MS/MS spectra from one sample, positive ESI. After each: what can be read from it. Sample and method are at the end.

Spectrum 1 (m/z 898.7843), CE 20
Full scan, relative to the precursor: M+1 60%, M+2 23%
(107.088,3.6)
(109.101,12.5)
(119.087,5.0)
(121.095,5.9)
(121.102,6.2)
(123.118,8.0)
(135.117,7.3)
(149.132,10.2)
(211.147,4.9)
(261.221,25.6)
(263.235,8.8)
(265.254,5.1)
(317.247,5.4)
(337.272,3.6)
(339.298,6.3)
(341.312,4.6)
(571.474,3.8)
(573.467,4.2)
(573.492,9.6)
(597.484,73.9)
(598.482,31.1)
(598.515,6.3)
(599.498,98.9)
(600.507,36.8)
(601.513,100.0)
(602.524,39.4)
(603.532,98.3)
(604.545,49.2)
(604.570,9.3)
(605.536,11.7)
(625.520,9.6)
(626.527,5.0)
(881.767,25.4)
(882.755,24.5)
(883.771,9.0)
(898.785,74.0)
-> The ion is C57H104NO6+. It comes off at 8.4 min.

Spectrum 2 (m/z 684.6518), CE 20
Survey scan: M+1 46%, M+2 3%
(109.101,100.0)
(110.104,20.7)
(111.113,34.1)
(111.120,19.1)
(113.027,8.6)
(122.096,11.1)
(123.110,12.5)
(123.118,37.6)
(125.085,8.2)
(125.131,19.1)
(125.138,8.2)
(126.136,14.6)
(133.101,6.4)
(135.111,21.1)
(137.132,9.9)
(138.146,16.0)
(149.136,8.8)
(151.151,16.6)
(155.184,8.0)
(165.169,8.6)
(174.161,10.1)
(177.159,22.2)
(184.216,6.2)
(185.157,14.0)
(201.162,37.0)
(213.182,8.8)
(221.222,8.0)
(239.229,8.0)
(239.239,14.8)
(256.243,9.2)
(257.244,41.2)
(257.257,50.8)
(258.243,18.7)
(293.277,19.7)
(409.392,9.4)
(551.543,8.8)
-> Best ion formula, uncertain: C42H86NO5+. Some main peaks are unassigned, so the spectrum may be mixed. It comes off at 8.3 min.

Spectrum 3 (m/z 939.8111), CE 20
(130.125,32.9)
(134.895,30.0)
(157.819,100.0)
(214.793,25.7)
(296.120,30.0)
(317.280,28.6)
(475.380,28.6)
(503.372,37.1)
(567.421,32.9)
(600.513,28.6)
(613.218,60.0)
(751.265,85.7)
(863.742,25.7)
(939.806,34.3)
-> The ion is C59H107N2O6+. Another ion of the same compound would help confirm this. Some main peaks are unassigned, so the spectrum may be mixed. It comes off at 8.4 min.

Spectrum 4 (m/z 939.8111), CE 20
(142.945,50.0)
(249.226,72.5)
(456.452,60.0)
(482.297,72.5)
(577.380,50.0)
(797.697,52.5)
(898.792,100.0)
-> The ion is C59H107N2O6+. Another ion of the same compound would help confirm this. It comes off at 8.4 min.

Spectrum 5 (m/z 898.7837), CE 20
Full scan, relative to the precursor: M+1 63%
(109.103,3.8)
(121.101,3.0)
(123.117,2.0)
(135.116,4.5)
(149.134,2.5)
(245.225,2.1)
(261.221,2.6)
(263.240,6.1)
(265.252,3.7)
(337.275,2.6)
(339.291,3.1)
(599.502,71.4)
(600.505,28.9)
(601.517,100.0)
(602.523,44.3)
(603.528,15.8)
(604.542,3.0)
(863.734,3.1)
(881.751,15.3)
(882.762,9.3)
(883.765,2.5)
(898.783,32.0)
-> The ion is C57H104NO6+. It comes off at 8.4 min.

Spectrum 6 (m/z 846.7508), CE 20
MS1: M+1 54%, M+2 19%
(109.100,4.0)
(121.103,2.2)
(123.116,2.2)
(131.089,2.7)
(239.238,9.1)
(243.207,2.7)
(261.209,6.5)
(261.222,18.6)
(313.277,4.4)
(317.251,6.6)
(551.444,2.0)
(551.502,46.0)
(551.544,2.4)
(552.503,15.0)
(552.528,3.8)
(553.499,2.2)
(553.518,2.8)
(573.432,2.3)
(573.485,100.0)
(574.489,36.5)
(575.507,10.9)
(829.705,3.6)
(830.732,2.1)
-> The ion is C53H100NO6+. It comes off at 8.3 min.

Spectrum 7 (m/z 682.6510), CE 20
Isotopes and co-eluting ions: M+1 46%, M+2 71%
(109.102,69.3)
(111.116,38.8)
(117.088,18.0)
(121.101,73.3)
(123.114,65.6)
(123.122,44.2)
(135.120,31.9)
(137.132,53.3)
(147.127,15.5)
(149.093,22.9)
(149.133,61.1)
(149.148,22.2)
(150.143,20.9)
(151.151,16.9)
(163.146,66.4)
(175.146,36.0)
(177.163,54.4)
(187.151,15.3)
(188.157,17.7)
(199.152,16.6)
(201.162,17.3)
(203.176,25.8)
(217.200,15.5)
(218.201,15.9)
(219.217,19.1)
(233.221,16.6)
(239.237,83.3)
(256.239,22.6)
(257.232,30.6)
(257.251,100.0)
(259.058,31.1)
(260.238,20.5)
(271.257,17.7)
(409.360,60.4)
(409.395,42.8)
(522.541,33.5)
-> Best ion formula, uncertain: C46H84NO2+. This scan alone may not settle the call. Some main peaks are unassigned, so the spectrum may be mixed. It comes off at 8.3 min.

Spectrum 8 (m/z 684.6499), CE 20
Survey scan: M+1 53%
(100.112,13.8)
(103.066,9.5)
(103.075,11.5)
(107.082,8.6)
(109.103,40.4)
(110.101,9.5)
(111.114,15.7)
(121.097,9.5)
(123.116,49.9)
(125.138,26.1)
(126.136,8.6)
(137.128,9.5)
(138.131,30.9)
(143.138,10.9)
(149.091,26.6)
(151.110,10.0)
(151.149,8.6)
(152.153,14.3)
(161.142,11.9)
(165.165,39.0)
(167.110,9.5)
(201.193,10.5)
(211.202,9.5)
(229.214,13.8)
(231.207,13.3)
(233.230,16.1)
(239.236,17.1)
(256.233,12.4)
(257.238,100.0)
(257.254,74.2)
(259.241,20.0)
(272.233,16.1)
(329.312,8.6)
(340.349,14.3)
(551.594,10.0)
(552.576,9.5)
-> Best ion formula, uncertain: C42H86NO5+. This scan alone may not settle the call. Some main peaks are unassigned, so the spectrum may be mixed. It comes off at 8.3 min.

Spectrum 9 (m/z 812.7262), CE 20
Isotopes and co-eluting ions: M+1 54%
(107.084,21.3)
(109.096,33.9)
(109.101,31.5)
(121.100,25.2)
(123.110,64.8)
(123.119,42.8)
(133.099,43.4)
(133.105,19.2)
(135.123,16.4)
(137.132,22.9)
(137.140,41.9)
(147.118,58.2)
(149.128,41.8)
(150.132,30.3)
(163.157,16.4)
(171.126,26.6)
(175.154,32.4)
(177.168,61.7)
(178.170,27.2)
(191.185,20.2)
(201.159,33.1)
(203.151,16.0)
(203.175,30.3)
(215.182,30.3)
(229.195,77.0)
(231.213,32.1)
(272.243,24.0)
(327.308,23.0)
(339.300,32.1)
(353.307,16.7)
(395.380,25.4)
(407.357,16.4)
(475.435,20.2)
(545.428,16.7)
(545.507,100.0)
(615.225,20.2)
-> Fragments with one fitting formula: 163.157 C6H19N4O+, 149.128 C6H17N2O2+, 147.118 C11H15+, 109.101 C8H13+. No formula scored well. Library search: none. It comes off at 8.4 min.

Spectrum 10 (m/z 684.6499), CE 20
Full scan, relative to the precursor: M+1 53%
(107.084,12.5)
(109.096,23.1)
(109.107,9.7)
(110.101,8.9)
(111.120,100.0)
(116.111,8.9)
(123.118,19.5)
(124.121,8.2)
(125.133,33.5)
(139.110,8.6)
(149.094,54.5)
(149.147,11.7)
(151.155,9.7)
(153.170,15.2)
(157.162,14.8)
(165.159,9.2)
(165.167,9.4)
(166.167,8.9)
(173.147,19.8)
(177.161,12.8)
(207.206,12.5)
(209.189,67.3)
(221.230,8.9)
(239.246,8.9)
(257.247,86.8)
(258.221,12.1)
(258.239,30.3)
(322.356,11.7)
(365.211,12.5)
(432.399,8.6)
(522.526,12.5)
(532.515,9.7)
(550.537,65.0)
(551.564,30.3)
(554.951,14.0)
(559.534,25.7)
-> Best ion formula, uncertain: C42H86NO5+. It comes off at 8.3 min.

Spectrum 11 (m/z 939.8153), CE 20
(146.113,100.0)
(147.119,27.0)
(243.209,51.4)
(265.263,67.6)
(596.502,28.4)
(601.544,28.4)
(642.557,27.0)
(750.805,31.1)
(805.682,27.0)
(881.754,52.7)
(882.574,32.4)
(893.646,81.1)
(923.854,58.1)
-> The ion is C59H107N2O6+. Another ion of the same compound would help confirm this. Some main peaks are unassigned, so the spectrum may be mixed. It comes off at 8.4 min.

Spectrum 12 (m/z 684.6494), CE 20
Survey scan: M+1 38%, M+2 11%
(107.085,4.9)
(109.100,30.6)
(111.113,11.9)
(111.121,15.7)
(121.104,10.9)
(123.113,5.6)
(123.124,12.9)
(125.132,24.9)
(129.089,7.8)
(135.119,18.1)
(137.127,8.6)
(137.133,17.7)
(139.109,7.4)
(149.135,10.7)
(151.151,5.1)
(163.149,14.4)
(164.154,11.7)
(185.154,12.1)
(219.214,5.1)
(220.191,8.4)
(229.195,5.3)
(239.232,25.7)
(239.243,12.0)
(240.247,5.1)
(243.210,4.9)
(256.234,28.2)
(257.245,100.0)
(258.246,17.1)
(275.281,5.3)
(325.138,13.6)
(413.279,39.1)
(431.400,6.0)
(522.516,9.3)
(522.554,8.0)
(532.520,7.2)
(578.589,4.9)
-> Best ion formula, uncertain: C42H86NO5+. Some main peaks are unassigned, so the spectrum may be mixed. It comes off at 8.3 min.

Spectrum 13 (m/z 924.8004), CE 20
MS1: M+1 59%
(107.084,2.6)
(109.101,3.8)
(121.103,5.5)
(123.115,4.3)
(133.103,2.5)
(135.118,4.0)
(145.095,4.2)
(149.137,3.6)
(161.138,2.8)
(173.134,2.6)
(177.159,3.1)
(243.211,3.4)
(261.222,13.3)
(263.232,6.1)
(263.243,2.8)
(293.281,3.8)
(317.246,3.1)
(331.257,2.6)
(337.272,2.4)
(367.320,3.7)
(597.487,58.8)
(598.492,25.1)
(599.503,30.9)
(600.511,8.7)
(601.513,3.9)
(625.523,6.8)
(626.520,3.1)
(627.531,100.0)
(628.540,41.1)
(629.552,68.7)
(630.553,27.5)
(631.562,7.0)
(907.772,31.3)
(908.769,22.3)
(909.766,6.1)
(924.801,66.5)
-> The ion is C59H106NO6+. It comes off at 8.5 min.

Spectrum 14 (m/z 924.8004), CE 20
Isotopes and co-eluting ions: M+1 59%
(109.096,4.5)
(109.104,4.6)
(121.097,4.4)
(121.104,4.8)
(133.101,2.7)
(135.116,6.9)
(137.131,4.3)
(149.135,6.2)
(175.151,4.8)
(261.223,9.9) C18H29O+
(262.221,2.7)
(263.234,7.9)
(263.245,4.1)
(317.248,2.8)
(335.255,3.6)
(337.271,3.1)
(367.323,4.4) C23H43O3+
(597.485,49.6)
(598.488,25.9) C38H64NO4+
(599.503,39.3) C39H67O4+
(600.506,15.6)
(601.504,5.9)
(616.204,2.9)
(625.524,8.1) C41H69O4+
(626.531,3.6)
(627.442,4.0)
(627.533,100.0) C41H71O4+
(628.540,38.5)
(629.547,56.7)
(630.554,29.1)
(631.552,6.0)
(890.756,2.9)
(907.779,23.2) C59H103O6+
(908.775,17.4) C58H102NO6+
(909.755,9.2)
(924.799,46.9) C59H106NO6+ (precursor)
-> The ion is C59H106NO6+. Class: Glycerolipids. This scan alone may not settle the call. It comes off at 8.4 min.

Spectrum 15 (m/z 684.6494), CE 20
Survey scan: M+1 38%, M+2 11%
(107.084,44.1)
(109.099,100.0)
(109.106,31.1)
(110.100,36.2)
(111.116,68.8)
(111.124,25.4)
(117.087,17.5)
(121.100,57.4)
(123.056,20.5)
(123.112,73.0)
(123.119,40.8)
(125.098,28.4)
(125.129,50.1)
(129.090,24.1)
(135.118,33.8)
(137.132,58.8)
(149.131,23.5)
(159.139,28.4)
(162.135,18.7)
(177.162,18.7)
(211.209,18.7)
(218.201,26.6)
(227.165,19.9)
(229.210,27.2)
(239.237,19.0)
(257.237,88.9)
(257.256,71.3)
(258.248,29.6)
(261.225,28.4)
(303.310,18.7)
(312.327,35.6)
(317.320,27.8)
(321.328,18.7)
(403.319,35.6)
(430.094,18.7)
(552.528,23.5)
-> Best ion formula, uncertain: C42H86NO5+. Some main peaks are unassigned, so the spectrum may be mixed. It comes off at 8.3 min.

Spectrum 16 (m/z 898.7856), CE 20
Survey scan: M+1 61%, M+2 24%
(109.101,2.4)
(121.102,3.6)
(123.117,2.3)
(149.134,3.0)
(163.148,2.5)
(245.228,3.6)
(263.237,6.9) C18H31O+
(337.273,3.6)
(599.502,66.8) C39H67O4+
(600.506,26.8)
(601.516,100.0)
(602.519,41.2)
(603.523,13.9)
(604.532,2.9)
(881.758,12.6) C57H101O6+
(882.758,10.1) C56H100NO6+
(883.772,2.1)
(898.783,28.5) C57H104NO6+ (precursor)
-> The ion is C57H104NO6+. Class: Glycerolipids. It comes off at 8.4 min.

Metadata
Listed for the study as a whole: Arabidopsis thaliana, Oryza sativa, Solanum melongena, blank sample
Acquired on: Waters XEVO-G2QTOF
Project: A lipidome atlas in MS-DIAL 4 (Plants study)
Repository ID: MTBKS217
